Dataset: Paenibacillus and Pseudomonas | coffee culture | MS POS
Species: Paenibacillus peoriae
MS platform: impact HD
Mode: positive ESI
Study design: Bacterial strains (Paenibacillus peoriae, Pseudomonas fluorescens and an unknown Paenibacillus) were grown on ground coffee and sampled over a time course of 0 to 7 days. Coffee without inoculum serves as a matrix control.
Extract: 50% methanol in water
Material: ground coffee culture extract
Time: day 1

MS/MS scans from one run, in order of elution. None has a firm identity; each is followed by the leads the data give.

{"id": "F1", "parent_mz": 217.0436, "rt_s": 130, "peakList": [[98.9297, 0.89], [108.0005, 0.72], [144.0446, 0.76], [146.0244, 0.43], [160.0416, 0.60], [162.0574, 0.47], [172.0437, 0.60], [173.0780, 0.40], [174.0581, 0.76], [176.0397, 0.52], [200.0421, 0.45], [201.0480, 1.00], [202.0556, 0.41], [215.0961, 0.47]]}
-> Reads as inorganic or metal-containing ion. This scan alone may not settle the call.

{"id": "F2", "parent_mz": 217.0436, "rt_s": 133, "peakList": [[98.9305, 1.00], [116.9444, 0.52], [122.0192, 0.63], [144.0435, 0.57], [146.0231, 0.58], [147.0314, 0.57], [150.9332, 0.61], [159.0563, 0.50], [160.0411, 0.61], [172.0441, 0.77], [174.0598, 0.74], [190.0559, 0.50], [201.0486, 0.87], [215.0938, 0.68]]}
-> Reads as inorganic or metal-containing ion. This scan alone may not settle the call.

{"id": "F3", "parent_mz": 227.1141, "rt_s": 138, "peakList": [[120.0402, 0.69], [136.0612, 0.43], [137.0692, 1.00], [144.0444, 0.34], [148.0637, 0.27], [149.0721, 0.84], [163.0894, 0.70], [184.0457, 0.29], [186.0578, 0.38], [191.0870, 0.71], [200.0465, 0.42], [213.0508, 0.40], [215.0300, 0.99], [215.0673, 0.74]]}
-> No annotation.

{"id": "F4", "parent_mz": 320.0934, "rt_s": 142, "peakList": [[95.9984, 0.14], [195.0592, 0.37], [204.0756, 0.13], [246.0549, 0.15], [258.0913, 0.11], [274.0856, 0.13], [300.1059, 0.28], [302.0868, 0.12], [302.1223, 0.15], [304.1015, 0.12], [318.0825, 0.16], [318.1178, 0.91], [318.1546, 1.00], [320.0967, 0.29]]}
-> Neutral losses: CH2O2 to 274.0856.

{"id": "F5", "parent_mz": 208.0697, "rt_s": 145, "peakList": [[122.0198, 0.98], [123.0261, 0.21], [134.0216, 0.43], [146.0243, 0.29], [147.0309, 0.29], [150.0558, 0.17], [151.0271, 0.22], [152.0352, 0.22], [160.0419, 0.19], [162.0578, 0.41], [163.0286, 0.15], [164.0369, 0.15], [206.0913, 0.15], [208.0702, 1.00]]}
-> Unassigned.

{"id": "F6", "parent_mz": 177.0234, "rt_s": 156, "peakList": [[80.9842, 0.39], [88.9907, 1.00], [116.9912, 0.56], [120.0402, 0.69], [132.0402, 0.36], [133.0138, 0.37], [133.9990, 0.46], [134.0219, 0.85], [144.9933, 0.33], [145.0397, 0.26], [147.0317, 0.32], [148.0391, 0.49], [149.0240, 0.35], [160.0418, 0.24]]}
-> Likely calcium adduct ion: CaC5H12NOCl+.

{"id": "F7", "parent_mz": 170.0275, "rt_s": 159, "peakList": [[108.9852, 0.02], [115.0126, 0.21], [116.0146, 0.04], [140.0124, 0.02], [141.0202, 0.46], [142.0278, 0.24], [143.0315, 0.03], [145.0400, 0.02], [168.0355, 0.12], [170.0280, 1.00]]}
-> Likely calcium adduct ion: CaC9H8N+.

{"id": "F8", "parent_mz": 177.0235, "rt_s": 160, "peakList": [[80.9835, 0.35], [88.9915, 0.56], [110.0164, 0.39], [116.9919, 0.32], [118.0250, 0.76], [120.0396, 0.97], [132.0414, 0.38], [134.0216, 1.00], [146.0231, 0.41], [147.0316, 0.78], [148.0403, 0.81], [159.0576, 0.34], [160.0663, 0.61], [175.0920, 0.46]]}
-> Likely calcium adduct ion: CaC5H12NOCl+.

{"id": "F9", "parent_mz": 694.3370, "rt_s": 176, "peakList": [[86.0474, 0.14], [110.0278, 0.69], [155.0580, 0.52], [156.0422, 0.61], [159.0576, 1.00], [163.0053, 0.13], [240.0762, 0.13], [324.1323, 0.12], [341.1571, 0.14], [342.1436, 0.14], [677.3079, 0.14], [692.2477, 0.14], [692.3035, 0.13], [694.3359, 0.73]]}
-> Neutral losses: NH3 to 677.3079.

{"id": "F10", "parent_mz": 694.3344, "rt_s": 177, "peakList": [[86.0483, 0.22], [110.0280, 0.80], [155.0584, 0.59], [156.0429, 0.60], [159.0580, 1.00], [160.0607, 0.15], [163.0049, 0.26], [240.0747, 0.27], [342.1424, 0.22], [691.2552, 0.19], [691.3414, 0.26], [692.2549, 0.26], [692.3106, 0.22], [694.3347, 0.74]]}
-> Not annotated.

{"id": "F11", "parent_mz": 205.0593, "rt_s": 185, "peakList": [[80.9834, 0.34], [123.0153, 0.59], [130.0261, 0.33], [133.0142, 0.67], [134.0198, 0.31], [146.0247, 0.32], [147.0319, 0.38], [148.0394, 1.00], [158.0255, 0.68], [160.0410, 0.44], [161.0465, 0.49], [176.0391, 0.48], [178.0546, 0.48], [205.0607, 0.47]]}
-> Neutral losses: C2H5NO2 to 130.0261.

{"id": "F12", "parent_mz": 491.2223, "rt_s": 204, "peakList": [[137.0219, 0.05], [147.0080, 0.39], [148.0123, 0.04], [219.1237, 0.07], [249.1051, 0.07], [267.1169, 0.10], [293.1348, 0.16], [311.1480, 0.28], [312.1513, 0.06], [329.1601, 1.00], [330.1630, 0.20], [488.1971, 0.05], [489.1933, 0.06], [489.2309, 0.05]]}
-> Ranked ion formulas (unconfirmed): C25H35N2O6S+ 0.12.

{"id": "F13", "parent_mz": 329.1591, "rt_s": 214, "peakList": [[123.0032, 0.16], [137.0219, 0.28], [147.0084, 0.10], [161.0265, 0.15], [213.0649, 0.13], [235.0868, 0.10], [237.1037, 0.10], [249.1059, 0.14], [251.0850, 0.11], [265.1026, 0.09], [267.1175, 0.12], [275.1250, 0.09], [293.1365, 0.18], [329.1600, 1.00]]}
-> Neutral losses: 2 H2O to 293.1365, 3 H2O to 275.1250.

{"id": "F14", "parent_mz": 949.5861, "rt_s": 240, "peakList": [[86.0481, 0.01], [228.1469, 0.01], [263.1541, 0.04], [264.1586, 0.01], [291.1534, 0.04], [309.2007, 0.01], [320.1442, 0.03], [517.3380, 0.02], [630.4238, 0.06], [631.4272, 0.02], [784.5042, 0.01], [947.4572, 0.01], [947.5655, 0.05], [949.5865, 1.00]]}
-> No annotation.

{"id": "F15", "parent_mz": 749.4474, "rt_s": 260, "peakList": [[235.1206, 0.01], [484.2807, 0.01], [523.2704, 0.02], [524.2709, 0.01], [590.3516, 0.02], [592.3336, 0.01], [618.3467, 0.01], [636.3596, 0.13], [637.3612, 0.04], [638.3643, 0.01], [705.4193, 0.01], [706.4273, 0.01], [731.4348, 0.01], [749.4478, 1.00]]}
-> Unknown.

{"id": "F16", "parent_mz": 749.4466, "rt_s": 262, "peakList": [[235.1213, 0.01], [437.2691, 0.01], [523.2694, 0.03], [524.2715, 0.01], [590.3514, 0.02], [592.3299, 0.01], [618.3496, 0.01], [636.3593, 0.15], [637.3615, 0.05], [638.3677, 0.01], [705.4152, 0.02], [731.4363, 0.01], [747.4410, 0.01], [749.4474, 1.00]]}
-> Unknown.

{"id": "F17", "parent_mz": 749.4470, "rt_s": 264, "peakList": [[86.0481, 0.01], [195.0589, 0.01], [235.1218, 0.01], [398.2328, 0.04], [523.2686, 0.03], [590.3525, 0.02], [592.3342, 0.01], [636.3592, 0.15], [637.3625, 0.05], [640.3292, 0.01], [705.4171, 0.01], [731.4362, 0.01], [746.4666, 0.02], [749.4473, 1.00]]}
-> Unassigned.

{"id": "F18", "parent_mz": 780.5562, "rt_s": 368, "peakList": [[86.0489, 0.06], [146.9457, 0.35, "CHNaO5P+"], [184.0434, 1.00], [185.0448, 0.04], [195.0616, 0.05, "C8H12NaO4+"], [465.2346, 0.04], [575.4979, 0.12], [576.5087, 0.04], [597.4887, 0.21], [598.4955, 0.10], [721.4812, 0.26, "C39H71NaO8P+ (C3H9N lost)"], [722.4859, 0.08], [723.4914, 0.03], [780.5585, 0.47, "precursor"]]}
-> A weak lead: PC 34:2, C42H80NO8P, [M+Na]+.

{"id": "F19", "parent_mz": 780.5581, "rt_s": 377, "peakList": [[86.0479, 0.08], [146.9455, 1.00, "CHNaO5P+"], [164.9594, 0.07, "C3H2O6P+"], [184.0438, 0.44], [575.5020, 0.34], [576.5067, 0.13], [577.5135, 0.05], [597.4847, 0.65], [598.4896, 0.23], [599.4973, 0.10], [721.4828, 0.68, "C39H71NaO8P+ (C3H9N lost)"], [722.4852, 0.26], [723.4926, 0.15, "C39H73NaO8P+ (C3H7N lost)"], [780.5574, 0.87, "precursor"]]}
-> Tentative composition C42H80NNaO8P+. Likely class: Glycerophospholipids.

{"id": "F20", "parent_mz": 806.5738, "rt_s": 389, "peakList": [[86.0476, 0.16], [146.9462, 1.00], [164.9609, 0.10], [195.0602, 0.25], [601.5189, 0.36, "C39H69O4+"], [602.5239, 0.13], [621.4854, 0.15], [622.4886, 0.12], [623.5020, 0.82], [624.5072, 0.27], [747.4999, 0.56, "C43H72O8P+ (C3H9N lost)"], [748.5046, 0.19], [804.5601, 0.16], [806.5731, 0.92, "precursor"]]}
-> Tentative composition C46H81NO8P+.

{"id": "F21", "parent_mz": 806.5734, "rt_s": 390, "peakList": [[146.9460, 1.00], [195.0563, 0.15], [493.3800, 0.07, "C30H54O3P+"], [601.5165, 0.25, "C39H69O4+"], [602.5191, 0.11], [603.5267, 0.08], [621.4800, 0.13], [623.5010, 0.50], [624.5059, 0.17], [747.4989, 0.49, "C43H72O8P+ (C3H9N lost)"], [748.5031, 0.19], [749.5021, 0.08], [804.5552, 0.20], [806.5714, 0.65, "precursor"]]}
-> Tentative composition C46H81NO8P+.

{"id": "F22", "parent_mz": 806.5728, "rt_s": 399, "peakList": [[86.0489, 0.09], [146.9452, 1.00], [164.9592, 0.10, "C3H2O6P+"], [413.2637, 0.14, "C19H42O7P+"], [601.5221, 0.31], [602.5180, 0.10], [621.4897, 0.07], [623.5021, 0.59], [624.5056, 0.23], [747.4984, 0.47, "C43H72O8P+ (C3H9N lost)"], [748.5029, 0.27, "C43H73O8P+•"], [749.5071, 0.07], [804.5609, 0.11], [806.5731, 0.91, "precursor"]]}
-> Tentative composition C46H81NO8P+.

{"id": "F23", "parent_mz": 806.5734, "rt_s": 402, "peakList": [[86.0461, 0.09], [146.9468, 1.00, "C3O5P+"], [195.0574, 0.10], [413.2572, 0.37, "C25H35NO4+•"], [414.2596, 0.10], [601.5197, 0.22, "C39H69O4+"], [621.4899, 0.09, "C41H65O4+"], [623.5037, 0.65], [624.5042, 0.26], [747.4973, 0.55, "C43H72O8P+ (C3H9N lost)"], [748.5000, 0.25], [749.5194, 0.08], [804.5536, 0.14], [806.5730, 0.75, "precursor"]]}
-> Probably PC 38:6, C46H80NO8P, as [M+H]+.

{"id": "F24", "parent_mz": 806.5731, "rt_s": 404, "peakList": [[86.0485, 0.21], [146.9456, 0.96], [195.0590, 0.14], [413.2553, 0.17], [601.5206, 0.32, "C39H69O4+"], [602.5219, 0.12], [621.4918, 0.11], [623.5005, 0.76], [624.5111, 0.30], [747.4949, 0.66, "C43H72O8P+ (C3H9N lost)"], [748.5034, 0.29, "C43H73O8P+•"], [749.5167, 0.13, "C43H74O8P+ (C3H7N lost)"], [804.5599, 0.19], [806.5718, 1.00, "precursor"]]}
-> Tentative composition C46H81NO8P+.

{"id": "F25", "parent_mz": 806.5717, "rt_s": 406, "peakList": [[146.9448, 1.00], [195.0596, 0.10], [601.5157, 0.23, "C39H69O4+"], [602.5235, 0.15, "C35H73NO4P+"], [621.4193, 0.09], [621.4769, 0.10], [623.5013, 0.71], [624.5085, 0.33], [625.5095, 0.11], [747.4968, 0.70, "C43H72O8P+ (C3H9N lost)"], [748.5015, 0.29], [749.5104, 0.11, "C43H74O8P+ (C3H7N lost)"], [804.5616, 0.12], [806.5710, 0.78, "precursor"]]}
-> Tentative composition C46H81NO8P+.

{"id": "F26", "parent_mz": 780.5562, "rt_s": 409, "peakList": [[86.0469, 0.07], [146.9455, 1.00, "CHNaO5P+"], [184.0425, 0.62], [575.4999, 0.22], [576.5047, 0.10], [577.5170, 0.10], [597.4851, 0.58], [598.4873, 0.22], [599.4924, 0.16], [600.5033, 0.06], [721.4811, 0.55, "C39H71NaO8P+ (C3H9N lost)"], [722.4846, 0.25], [723.4971, 0.15], [780.5572, 0.66, "precursor"]]}
-> Tentative composition C42H80NNaO8P+. Likely class: Glycerophospholipids.

{"id": "F27", "parent_mz": 780.5562, "rt_s": 410, "peakList": [[86.0468, 0.06], [146.9455, 1.00, "CHNaO5P+"], [184.0426, 0.57], [575.4999, 0.31], [576.5063, 0.13], [577.5177, 0.11], [597.4838, 0.61], [598.4891, 0.23], [599.4966, 0.18], [600.5023, 0.09], [721.4792, 0.57, "C39H71NaO8P+ (C3H9N lost)"], [722.4849, 0.26], [723.4974, 0.17], [780.5547, 0.73, "precursor"]]}
-> Tentative composition C42H80NNaO8P+.

{"id": "F28", "parent_mz": 780.5552, "rt_s": 413, "peakList": [[86.0482, 0.12], [146.9454, 1.00, "CHNaO5P+"], [184.0432, 0.45], [521.4026, 0.21], [575.5027, 0.26], [576.5035, 0.15], [577.5136, 0.12], [597.4851, 0.57], [598.4885, 0.28], [599.4978, 0.19], [721.4798, 0.51, "C39H71NaO8P+ (C3H9N lost)"], [722.4854, 0.27, "C39H72NaO8P+•"], [723.4911, 0.24, "C39H73NaO8P+ (C3H7N lost)"], [780.5552, 0.84, "precursor"]]}
-> Tentative composition C42H80NNaO8P+. Likely class: Glycerophospholipids.

{"id": "F29", "parent_mz": 780.5583, "rt_s": 417, "peakList": [[86.0478, 0.12], [146.9458, 1.00, "CHNaO5P+"], [184.0435, 0.62], [575.5023, 0.23], [576.4991, 0.10], [577.5165, 0.14], [597.4838, 0.56], [598.4915, 0.19, "C33H70NNaO4P+"], [599.4937, 0.19], [721.4831, 0.63], [722.4875, 0.25], [723.4949, 0.25, "C39H73NaO8P+ (C3H7N lost)"], [724.4996, 0.09], [780.5570, 0.68, "precursor"]]}
-> Tentative composition C42H80NNaO8P+.
